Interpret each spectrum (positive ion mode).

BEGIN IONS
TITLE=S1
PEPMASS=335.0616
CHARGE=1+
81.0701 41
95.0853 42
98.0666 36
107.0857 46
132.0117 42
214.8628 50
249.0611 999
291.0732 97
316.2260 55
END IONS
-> Formula candidates: C16H16ClN2O2S+ (77% of fragment height). Top candidate: [M+H]+ of C16H15ClN2O2S. If C16H16ClN2O2S+: main product ions: 291.0732 C15H16ClN2S+, 132.0117 C4H6NO2S+, 107.0857 C8H11+, 95.0853 C7H11+, 81.0701 C6H9+. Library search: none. Observed at 14.8 min.

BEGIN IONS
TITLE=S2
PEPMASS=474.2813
81.0701 211 C6H9+
83.0494 271 C5H7O+
84.0446 838 C4H6NO+
86.0603 249 C4H8NO+
107.0857 373 C8H11+
122.1092 289
123.1169 999 C9H15+
125.0963 530 C8H13O+
152.1073 163 C9H14NO+
170.1178 310 C9H16NO2+
END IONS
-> Likely formula C22H36N2O8 ([M+NH4]+, ion C22H40N3O8+). This ion alone may not settle the call. (p = 0.77). Observed at 12.7 min.

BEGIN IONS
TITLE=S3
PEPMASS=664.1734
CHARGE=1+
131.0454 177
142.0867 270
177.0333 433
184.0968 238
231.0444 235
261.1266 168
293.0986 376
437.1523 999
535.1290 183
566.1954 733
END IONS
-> Neutral losses: H3PO4 to 566.1954, C5H7NO3 to 535.1290. Low-mass fragments fit 142.0867 C7H12NO2+. No formula scored well. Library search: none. Observed at 15.6 min.

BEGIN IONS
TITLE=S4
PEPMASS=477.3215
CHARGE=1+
81.0701 58 C6H9+
109.0650 79 C7H9O+
121.1014 51 C9H13+
123.0806 413 C8H11O+
179.1433 999 C12H19O+
307.2264 272 C19H31O3+
363.2899 844 C23H39O3+
364.2984 151 C23H40O3+•
365.3055 254 C23H41O3+
477.3219 207 C28H45O6+ (precursor)
END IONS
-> Best ion formula, uncertain: C28H45O6+. This ion alone may not settle the call. (p = 0.68). Observed at 14.1 min.

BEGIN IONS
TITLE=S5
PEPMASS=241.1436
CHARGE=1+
83.0493 465 C5H7O+
93.0700 240 C7H9+
111.0442 999 C6H7O2+
111.0806 314 C7H11O+
135.1169 332 C10H15+
153.1276 652 C10H17O+ loss of C3H4O3
163.1119 652 C11H15O+ loss of C2H6O3
181.1225 763 C11H17O2+ loss of C2H4O2
191.1068 625 C12H15O2+ loss of CH6O2
227.1281 506 C12H19O4+ loss of CH2
END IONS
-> Likely formula C13H20O4 ([M+H]+, ion C13H21O4+). (p = 0.72). Observed at 10.9 min.
Possible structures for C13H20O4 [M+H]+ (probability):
- 0.09 methyl 7-(3-hydroxy-5-oxocyclopenten-1-yl)heptanoate, COC(=O)CCCCCCC1=CC(O)CC1=O
- 0.09 methyl 7-(2,5-dioxocyclopentyl)heptanoate, COC(=O)CCCCCCC1C(=O)CCC1=O
- 0.04 methyl 7-(2-methyl-5-oxo-2H-furan-4-yl)heptanoate, COC(=O)CCCCCCC1=CC(C)OC1=O
- 0.04 methyl 7-(4-hydroxy-5-oxocyclopenten-1-yl)heptanoate, COC(=O)CCCCCCC1=CCC(O)C1=O
- 0.74 something else

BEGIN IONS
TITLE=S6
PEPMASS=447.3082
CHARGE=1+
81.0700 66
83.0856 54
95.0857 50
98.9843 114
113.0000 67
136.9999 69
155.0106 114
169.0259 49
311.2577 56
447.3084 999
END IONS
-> Low-mass fragments fit 95.0857 C7H11+, 83.0856 C6H11+, 81.0700 C6H9+. Formula candidates: C25H44NaO5+ (100% of fragment height). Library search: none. Observed at 12.4 min.

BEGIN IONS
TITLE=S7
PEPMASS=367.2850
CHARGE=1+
71.0860 76 C5H11+
81.0701 93 C6H9+
95.0856 95 C7H11+
121.1015 84 C9H13+
123.0807 193 C8H11O+
179.1434 289 C12H19O+
293.2110 235 C18H29O3+ loss of C4H10O
303.2675 92 C21H35O+ loss of CH2O2 + H2O
331.2654 306
349.2745 999 C22H37O3+ loss of H2O
END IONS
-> Likely formula C22H38O4 ([M+H]+, ion C22H39O4+). (p = 0.89). Observed at 14.8 min.

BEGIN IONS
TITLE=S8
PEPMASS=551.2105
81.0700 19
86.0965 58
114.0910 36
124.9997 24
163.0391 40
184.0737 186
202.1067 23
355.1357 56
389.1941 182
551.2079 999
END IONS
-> Low-mass fragments fit 86.0965 C5H12N+, 81.0700 C6H9+. No formula scored well. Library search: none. Observed at 9.2 min.

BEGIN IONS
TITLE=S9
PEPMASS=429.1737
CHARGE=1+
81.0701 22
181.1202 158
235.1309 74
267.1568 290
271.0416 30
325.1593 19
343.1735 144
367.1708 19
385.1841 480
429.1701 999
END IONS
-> Neutral losses: CO2 to 385.1841, C3H2O3 to 343.1735. Formula candidates: C18H30NaO10+ (91% of fragment height). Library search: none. Observed at 9.3 min.

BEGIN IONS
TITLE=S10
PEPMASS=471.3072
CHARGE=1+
81.0701 167 C6H9+
85.0650 83 C5H9O+
123.1170 243 C9H15+
145.0499 167 C6H9O4+
162.0764 105 C6H12NO4+
202.1077 344 C9H16NO4+
324.2174 150 C18H30NO4+
331.1870 87 C15H27N2O6+
371.2185 397 C18H31N2O6+
471.3093 999 C24H43N2O7+ (precursor)
END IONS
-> Best ion formula, uncertain: C24H43N2O7+. (p = 0.78). Observed at 9.0 min.

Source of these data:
Organism or sample type: Solanum lycopersicum
Acquired on: Q Exactive
Preparation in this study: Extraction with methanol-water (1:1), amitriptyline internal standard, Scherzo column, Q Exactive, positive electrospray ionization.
Extract: methanol-water (1:1)
Material: Core
Method: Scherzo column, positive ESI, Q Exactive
Data set: Tomato Endophyte Positive Mode
Tags: Tomato, Endophyte
MassIVE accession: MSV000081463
